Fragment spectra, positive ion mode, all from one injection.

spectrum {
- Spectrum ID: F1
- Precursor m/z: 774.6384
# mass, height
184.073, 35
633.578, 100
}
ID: Probably PC O-36:1, C44H88NO7P, as [M+H]+. Confidence 0.80. Observed at 7.9 min.
Assigned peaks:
633.578: C41H77O4+
184.073: C5H15NO4P+

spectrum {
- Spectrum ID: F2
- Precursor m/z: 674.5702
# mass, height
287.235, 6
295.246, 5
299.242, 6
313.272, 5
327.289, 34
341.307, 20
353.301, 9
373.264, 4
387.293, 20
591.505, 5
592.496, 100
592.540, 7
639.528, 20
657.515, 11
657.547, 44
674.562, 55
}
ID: Ion formula probably C42H76NO5+. Likely class: Glycerolipids. Confidence 0.83. Observed at 7.9 min.
Assigned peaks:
657.547: C42H73O5+
592.496: C36H66NO5+
341.307: C24H39N+•
327.289: C20H39O3+
313.272: C19H37O3+
287.235: C20H31O+

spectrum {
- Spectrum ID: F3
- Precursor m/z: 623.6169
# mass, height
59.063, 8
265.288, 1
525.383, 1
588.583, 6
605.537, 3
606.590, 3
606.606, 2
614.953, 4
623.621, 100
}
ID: Reads as inorganic or metal-containing ion. Confidence 0.65. Observed at 7.7 min.

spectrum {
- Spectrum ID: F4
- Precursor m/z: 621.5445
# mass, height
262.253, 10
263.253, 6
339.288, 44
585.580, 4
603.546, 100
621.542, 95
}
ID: Composition C39H73O5+; not identified further. This ion alone may not settle the call. Observed at 8.0 min.

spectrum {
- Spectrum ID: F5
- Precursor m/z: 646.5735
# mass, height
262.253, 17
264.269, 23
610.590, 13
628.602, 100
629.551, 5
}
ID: Composition C41H76NO4+; not identified further. Some main peaks are unassigned, so the spectrum may be mixed. Observed at 8.1 min.

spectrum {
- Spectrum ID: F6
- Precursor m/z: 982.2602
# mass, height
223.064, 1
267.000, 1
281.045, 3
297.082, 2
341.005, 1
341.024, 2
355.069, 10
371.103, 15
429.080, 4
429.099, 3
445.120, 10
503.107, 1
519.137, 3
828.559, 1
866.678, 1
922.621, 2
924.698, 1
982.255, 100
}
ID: Reads as siloxane background ion. Confidence 0.95. Observed at 8.2 min.

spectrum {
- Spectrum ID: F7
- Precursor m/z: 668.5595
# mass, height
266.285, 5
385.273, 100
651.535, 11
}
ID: Ion C43H74NO4+, likely [M+NH4]+ of C43H70O4; structure open. Likely class: Glycerolipids. This scan alone may not settle the call. Confidence 0.78. Observed at 7.9 min.
Assigned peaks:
651.535: C43H71O4+
385.273: C25H37O3+
266.285: C18H36N+

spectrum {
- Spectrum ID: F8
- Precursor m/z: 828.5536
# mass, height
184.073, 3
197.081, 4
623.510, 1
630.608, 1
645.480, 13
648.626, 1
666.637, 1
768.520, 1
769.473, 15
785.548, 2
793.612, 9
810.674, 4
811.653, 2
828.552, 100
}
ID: Ion formula probably C46H80NNaO8P+. This scan alone may not settle the call. Confidence 0.64. Observed at 7.8 min.
Assigned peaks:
828.552: C46H80NNaO8P+ precursor
785.548: C45H79NaO7P+
769.473: C43H71NaO8P+
623.510: C36H73NaO4P+
197.081: C10H13O4+

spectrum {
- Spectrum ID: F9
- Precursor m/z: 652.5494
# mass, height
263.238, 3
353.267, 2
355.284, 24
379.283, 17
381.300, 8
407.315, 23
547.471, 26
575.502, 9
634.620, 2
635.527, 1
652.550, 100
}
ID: Ion formula probably C39H74NO6+. Observed at 8.0 min.
Assigned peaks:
652.550: C39H74NO6+ precursor
635.527: C39H71O6+
575.502: C37H67O4+
547.471: C35H63O4+
407.315: C25H43O4+
381.300: C23H41O4+
379.283: C23H39O4+
355.284: C21H39O4+
353.267: C21H37O4+
263.238: C18H31O+

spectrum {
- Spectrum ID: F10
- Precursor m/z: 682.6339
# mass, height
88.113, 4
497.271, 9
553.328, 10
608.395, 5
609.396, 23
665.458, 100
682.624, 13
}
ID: Ion formula probably C42H84NO5+. Some main peaks are unassigned, so the spectrum may be mixed. Observed at 8.0 min.

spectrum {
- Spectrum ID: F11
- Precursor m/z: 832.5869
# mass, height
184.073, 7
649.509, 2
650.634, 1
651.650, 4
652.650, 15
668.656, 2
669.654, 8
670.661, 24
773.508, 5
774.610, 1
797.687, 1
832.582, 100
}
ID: Ion formula probably C48H83NO8P+. Observed at 8.4 min.

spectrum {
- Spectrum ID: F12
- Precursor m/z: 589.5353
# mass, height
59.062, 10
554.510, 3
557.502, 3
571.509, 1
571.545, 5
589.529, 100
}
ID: Reads as inorganic or metal-containing ion. Confidence 0.65. Observed at 8.2 min.

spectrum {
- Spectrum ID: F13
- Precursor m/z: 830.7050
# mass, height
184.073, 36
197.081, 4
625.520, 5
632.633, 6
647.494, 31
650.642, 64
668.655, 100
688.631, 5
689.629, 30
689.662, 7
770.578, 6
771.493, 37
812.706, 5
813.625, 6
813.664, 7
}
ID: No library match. No confident formula. Mass differences fit C6H10O5 to 668.655, C6H12O6 to 650.642. Observed at 8.4 min.

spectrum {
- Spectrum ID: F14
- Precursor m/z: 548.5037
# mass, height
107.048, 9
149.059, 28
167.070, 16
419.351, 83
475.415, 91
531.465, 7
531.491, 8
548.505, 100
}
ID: Likely Irganox 1076, CCCCCCCCCCCCCCCCCCOC(=O)CCc1cc(C(C)(C)C)c(O)c(C(C)(C)C)c1 or a close isomer (C35H62O3, [M+NH4]+). Likely class: Fatty Acyls. Confidence 0.76. Observed at 8.2 min.
Chance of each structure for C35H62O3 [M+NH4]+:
Irganox 1076, CCCCCCCCCCCCCCCCCCOC(=O)CCc1cc(C(C)(C)C)c(O)c(C(C)(C)C)c1 76%
octadecyl 3-(2,3-ditert-butyl-4-hydroxyphenyl)propanoate, CCCCCCCCCCCCCCCCCCOC(=O)CCc1ccc(O)c(C(C)(C)C)c1C(C)(C)C 3%
not listed 21%
Assigned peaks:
548.505: C35H66NO3+ precursor
475.415: C31H55O3+
419.351: C27H47O3+
167.070: C9H11O3+
149.059: C9H9O2+

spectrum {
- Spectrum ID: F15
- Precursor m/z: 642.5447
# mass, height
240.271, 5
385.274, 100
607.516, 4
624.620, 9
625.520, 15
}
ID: Ion C41H72NO4+, likely [M+NH4]+ of C41H68O4; structure open. Likely class: Glycerolipids. Confidence 0.98. Observed at 7.9 min.
Assigned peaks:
625.520: C41H69O4+
385.274: C25H37O3+

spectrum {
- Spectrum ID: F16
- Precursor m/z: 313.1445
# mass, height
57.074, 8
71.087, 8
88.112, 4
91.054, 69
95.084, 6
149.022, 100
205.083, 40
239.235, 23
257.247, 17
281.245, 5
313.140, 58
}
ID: Composition C19H21O4+; not identified further. This scan alone may not settle the call. Observed at 8.3 min.

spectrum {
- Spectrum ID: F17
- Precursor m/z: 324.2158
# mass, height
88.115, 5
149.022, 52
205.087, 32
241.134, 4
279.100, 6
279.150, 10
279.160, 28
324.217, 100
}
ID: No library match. Ranked ion formulas (unconfirmed): C18H30NO4+, score 0.46. Observed at 8.3 min.

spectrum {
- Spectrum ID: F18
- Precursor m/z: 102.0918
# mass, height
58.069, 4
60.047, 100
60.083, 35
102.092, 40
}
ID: Ion formula probably C5H12NO+. Observed at 8.4 min.

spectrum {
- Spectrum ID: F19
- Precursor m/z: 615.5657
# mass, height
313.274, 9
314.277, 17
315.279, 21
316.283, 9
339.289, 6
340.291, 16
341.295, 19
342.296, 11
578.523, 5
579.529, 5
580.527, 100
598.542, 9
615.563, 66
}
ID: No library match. Ranked ion formulas (unconfirmed): C36H75N2O5+, score 0.85. If C36H75N2O5+: fragment formulas: 598.542 C36H72NO5+, 580.527 C36H70NO4+, 315.279 C21H35N2+, 313.274 C19H37O3+. Mass differences fit H2O + NH3 to 580.527. Observed at 8.0 min.

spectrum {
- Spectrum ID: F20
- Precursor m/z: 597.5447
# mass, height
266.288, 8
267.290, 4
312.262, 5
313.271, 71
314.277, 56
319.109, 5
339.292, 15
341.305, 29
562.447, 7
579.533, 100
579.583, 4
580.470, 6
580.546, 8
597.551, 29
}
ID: Ion formula probably C37H73O5+. Observed at 8.4 min.
Assigned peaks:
597.551: C37H73O5+ precursor
579.533: C37H71O4+
341.305: C21H41O3+
313.271: C19H37O3+

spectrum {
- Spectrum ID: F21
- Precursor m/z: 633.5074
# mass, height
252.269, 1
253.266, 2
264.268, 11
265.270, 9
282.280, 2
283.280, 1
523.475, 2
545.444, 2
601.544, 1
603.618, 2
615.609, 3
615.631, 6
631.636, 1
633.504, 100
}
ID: Composition C37H70NaO6+; not identified further. This ion alone may not settle the call. Observed at 8.3 min.

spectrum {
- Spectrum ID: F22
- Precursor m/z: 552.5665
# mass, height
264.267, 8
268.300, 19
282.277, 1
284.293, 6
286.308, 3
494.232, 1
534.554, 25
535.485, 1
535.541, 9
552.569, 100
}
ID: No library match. No confident formula. Mass differences fit NH3 to 535.541, H2O to 534.554. Observed at 8.0 min.

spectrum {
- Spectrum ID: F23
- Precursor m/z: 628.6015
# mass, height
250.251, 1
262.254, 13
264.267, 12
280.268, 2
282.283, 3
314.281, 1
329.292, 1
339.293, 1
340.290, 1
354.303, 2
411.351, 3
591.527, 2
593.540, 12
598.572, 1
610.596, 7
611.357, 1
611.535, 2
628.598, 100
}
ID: Composition C42H78NO2+; not identified further. This scan alone may not settle the call. Observed at 8.1 min.

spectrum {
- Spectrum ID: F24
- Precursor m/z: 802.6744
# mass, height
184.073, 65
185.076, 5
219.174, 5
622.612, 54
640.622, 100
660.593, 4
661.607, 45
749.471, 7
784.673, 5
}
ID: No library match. No confident formula. Mass differences fit C6H10O5 to 640.622, C6H12O6 to 622.612. Observed at 7.9 min.

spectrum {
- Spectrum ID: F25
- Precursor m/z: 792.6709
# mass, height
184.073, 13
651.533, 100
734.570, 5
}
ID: Ion formula probably C48H90NO7+. Observed at 7.9 min.

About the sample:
Organism or sample type: Mus musculus
Genotype: wild type
Material: tibialis anterior skeletal muscle
Method: positive mode
Study: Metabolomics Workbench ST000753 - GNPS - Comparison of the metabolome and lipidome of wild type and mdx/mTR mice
